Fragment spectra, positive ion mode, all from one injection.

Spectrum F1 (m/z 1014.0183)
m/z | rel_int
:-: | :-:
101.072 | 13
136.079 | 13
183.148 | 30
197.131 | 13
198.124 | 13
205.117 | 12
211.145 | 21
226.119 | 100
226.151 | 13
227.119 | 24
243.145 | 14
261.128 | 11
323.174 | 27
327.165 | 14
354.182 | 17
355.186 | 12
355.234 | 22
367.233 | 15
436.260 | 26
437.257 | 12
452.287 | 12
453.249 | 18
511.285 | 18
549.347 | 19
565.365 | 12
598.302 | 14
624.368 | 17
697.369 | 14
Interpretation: Fragments with one fitting formula: 101.072 C4H9N2O+. RT 4.8 min.

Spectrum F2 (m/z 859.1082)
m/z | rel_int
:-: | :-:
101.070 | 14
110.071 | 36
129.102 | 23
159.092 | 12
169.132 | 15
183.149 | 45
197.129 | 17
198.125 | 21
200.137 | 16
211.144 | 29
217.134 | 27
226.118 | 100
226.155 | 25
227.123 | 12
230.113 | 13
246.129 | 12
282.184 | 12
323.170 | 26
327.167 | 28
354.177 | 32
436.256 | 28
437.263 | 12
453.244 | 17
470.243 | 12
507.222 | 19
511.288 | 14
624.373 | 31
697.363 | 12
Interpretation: Fragments with one fitting formula: 101.070 C4H9N2O+. RT 4.9 min.

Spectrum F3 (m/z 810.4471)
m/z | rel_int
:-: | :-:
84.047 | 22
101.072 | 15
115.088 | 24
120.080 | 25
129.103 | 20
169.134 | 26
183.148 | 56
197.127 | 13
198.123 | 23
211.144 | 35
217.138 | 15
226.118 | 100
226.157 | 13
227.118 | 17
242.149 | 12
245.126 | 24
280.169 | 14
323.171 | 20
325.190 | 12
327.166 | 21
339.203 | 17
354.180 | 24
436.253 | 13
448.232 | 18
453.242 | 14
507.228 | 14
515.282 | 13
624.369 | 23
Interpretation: Fragments with one fitting formula: 129.103 C6H13N2O+, 115.088 C5H11N2O+, 101.072 C4H9N2O+. RT 5.0 min.

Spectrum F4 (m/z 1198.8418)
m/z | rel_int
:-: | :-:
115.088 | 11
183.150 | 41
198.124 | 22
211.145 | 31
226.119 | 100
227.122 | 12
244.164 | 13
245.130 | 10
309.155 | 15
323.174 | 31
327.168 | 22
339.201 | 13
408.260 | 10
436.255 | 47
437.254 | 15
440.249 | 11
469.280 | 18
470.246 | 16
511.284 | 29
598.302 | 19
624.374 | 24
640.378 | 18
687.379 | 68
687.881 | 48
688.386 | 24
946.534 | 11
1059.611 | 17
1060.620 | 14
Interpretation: Fragments with one fitting formula: 115.088 C5H11N2O+. RT 5.0 min.

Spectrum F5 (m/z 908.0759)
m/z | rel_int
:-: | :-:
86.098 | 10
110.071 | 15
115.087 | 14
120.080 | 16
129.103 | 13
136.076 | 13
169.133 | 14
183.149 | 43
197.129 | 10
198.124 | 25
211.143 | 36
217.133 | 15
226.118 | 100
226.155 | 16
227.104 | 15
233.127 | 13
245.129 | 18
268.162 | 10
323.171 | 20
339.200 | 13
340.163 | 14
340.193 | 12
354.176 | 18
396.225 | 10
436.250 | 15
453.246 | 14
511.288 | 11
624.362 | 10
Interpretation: Fragments with one fitting formula: 129.103 C6H13N2O+, 115.087 C5H11N2O+, 86.098 C5H12N+. RT 5.0 min.

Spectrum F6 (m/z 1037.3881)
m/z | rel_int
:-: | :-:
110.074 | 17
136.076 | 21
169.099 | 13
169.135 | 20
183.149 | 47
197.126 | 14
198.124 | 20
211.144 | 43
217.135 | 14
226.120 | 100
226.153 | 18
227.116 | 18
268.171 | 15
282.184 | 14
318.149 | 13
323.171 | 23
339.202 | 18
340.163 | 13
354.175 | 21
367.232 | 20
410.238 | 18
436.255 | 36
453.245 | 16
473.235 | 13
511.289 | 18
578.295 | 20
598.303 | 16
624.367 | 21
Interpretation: Fragments with one fitting formula: 169.135 C9H17N2O+. RT 5.1 min.

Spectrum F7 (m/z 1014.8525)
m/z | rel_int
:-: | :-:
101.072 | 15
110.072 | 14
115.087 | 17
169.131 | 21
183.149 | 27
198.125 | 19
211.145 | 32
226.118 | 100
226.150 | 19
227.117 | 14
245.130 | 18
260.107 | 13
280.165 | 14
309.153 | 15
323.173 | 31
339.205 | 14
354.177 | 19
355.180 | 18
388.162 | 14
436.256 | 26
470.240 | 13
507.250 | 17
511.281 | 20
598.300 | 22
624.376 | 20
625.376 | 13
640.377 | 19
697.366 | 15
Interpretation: Fragments with one fitting formula: 115.087 C5H11N2O+, 101.072 C4H9N2O+. RT 5.1 min.

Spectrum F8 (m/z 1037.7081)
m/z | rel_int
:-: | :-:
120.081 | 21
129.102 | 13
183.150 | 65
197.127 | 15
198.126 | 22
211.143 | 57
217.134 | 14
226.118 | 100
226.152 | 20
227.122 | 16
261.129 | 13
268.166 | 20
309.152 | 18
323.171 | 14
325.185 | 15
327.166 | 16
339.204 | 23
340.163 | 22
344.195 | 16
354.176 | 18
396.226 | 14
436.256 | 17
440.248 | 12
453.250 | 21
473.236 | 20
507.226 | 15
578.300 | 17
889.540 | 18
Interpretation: Fragments with one fitting formula: 120.081 C8H10N+. RT 5.1 min.

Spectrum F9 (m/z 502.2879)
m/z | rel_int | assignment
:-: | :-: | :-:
120.967 | 13 | 
176.998 | 6 | 
184.063 | 5 | 
192.952 | 5 | 
195.000 | 12 | 
195.046 | 5 | 
215.181 | 5 | C16H23+
215.991 | 7 | 
216.897 | 5 | 
218.075 | 5 | 
231.078 | 6 | 
254.095 | 5 | 
303.002 | 5 | 
330.878 | 5 | 
336.182 | 6 | 
337.009 | 6 | 
339.291 | 18 | C21H39O3+
354.129 | 5 | 
386.171 | 6 | C16H30NNaO6P+
416.094 | 5 | 
418.492 | 6 | 
441.233 | 12 | 
457.238 | 5 | 
458.212 | 5 | 
459.249 | 100 | C21H41NaO7P+ (C2H5N lost)
460.251 | 16 | 
493.235 | 6 | 
Interpretation: Probably LPE 18:1, C23H46NO7P, as [M+Na]+. (p = 0.76). RT 6.7 min.

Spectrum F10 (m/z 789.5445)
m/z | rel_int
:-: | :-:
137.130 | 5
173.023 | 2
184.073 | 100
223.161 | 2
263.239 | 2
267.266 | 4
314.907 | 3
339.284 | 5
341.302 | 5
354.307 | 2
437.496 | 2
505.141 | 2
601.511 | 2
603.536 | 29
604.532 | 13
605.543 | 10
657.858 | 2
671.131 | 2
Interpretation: Ion formula probably C42H79NO10P+. What was isolated is the M+1 isotope of that ion. (p = 0.64). RT 6.9 min.

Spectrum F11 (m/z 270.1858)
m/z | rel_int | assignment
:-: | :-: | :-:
96.088 | 5 | 
137.109 | 6 | 
143.083 | 5 | 
144.083 | 21 | 
154.941 | 14 | 
156.080 | 6 | C11H10N+
157.093 | 10 | 
158.097 | 5 | C11H12N+
165.009 | 4 | 
168.111 | 4 | 
170.096 | 6 | C12H12N+
171.109 | 10 | 
172.113 | 32 | C12H14N+ (C6H10O lost)
172.946 | 4 | 
173.112 | 18 | 
184.111 | 22 | C13H14N+ (C5H10O lost)
185.117 | 4 | 
186.129 | 23 | C13H16N+ (C5H8O lost)
190.964 | 17 | 
196.948 | 4 | 
197.112 | 4 | 
200.146 | 7 | 
208.970 | 4 | 
210.967 | 7 | 
214.158 | 100 | C15H20N+ (C3H4O lost)
215.163 | 18 | 
242.189 | 9 | C17H24N+ (CO lost)
259.128 | 5 | 
Interpretation: Ion C18H24NO+, likely [M+H]+ of C18H23NO; structure open. (p = 0.81). RT 7.1 min.

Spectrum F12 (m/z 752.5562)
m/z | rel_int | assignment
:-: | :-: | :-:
119.088 | 15 | 
123.082 | 9 | C8H11O+
146.984 | 12 | C4H4O4P+
163.147 | 11 | C12H19+
171.116 | 11 | C13H15+
184.075 | 100 | C12H10NO+
202.196 | 8 | 
205.114 | 10 | 
267.292 | 19 | 
279.269 | 11 | C19H35O+
361.272 | 18 | C23H37O3+
362.274 | 13 | 
363.290 | 58 | C23H39O3+
364.258 | 8 | 
385.274 | 13 | 
386.278 | 30 | 
389.303 | 43 | C25H41O3+
390.286 | 12 | 
390.314 | 25 | 
392.291 | 16 | C20H43NO4P+
551.512 | 8 | 
570.522 | 26 | 
609.519 | 10 | 
611.526 | 12 | 
612.533 | 9 | 
694.516 | 27 | C40H73NO6P+ (C3H6O lost)
697.471 | 9 | 
709.509 | 10 | 
Interpretation: Ion formula probably C43H79NO7P+. RT 8.8 min.

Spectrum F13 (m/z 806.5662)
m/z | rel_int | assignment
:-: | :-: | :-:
146.982 | 13 | 
184.074 | 100 | C5H15NO4P+
185.076 | 12 | 
186.076 | 2 | 
229.010 | 2 | 
247.244 | 2 | 
284.999 | 3 | 
391.190 | 2 | 
443.266 | 2 | 
517.420 | 2 | 
524.539 | 3 | 
529.352 | 2 | 
601.530 | 5 | C36H74O4P+
602.533 | 3 | 
603.533 | 3 | 
604.543 | 4 | 
621.486 | 7 | 
622.499 | 3 | 
623.496 | 18 | 
624.499 | 6 | 
625.519 | 3 | 
626.581 | 3 | 
627.608 | 2 | 
746.485 | 4 | 
747.490 | 7 | 
748.494 | 7 | C42H71NO8P+ (C4H10 lost)
804.553 | 7 | 
806.575 | 14 | C46H81NO8P+ precursor
Interpretation: Ion C46H81NO8P+, likely [M+H]+ of C46H80NO8P; structure open. (p = 0.89). RT 9.1 min.

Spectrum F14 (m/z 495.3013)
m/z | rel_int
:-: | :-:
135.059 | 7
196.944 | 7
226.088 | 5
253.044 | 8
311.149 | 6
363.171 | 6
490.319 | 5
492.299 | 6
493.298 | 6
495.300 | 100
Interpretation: Ion formula probably C33H39N2O2+. A better scan would help confirm this. RT 9.3 min.

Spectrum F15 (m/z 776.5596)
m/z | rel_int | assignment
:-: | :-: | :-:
86.097 | 8 | C5H12N+
93.070 | 8 | C7H9+
117.094 | 7 | 
133.103 | 7 | 
164.009 | 10 | 
173.023 | 10 | 
184.073 | 100 | C5H15NO4P+
211.114 | 7 | 
233.174 | 8 | C12H25O4+
293.282 | 12 | 
294.321 | 8 | 
299.061 | 8 | 
305.283 | 14 | C21H37O+
310.227 | 7 | 
356.080 | 7 | 
356.291 | 7 | 
387.291 | 28 | C25H39O3+
388.292 | 17 | 
389.257 | 9 | 
390.274 | 16 | 
447.300 | 10 | C27H44O3P+
505.336 | 10 | 
619.401 | 7 | 
621.429 | 8 | C36H62O6P+
633.584 | 21 | C41H77O4+
634.586 | 28 | 
635.539 | 10 | 
737.497 | 10 | 
Interpretation: Ion formula probably C45H79NO7P+. (p = 0.76). RT 9.5 min.

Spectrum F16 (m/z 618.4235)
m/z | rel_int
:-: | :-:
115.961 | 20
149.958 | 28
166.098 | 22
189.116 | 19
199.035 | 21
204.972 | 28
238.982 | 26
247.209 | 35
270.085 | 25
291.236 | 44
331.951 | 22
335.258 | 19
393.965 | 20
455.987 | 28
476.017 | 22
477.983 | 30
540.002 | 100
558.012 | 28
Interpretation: Ion formula probably C32H60NO10+. This spectrum alone may not be enough to confirm it. Some main peaks are unassigned, so the spectrum may be mixed. RT 11.3 min.

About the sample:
Species: Homo sapiens
MS platform: maXis
Study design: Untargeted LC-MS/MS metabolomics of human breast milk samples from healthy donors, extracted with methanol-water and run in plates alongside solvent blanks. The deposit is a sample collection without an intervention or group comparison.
Extract: methanol-water (4:1)
Clinical group: healthy
Method: positive ESI, C18 RP-UPLC, maXis Impact, 10 uL injection
Material: breast milk
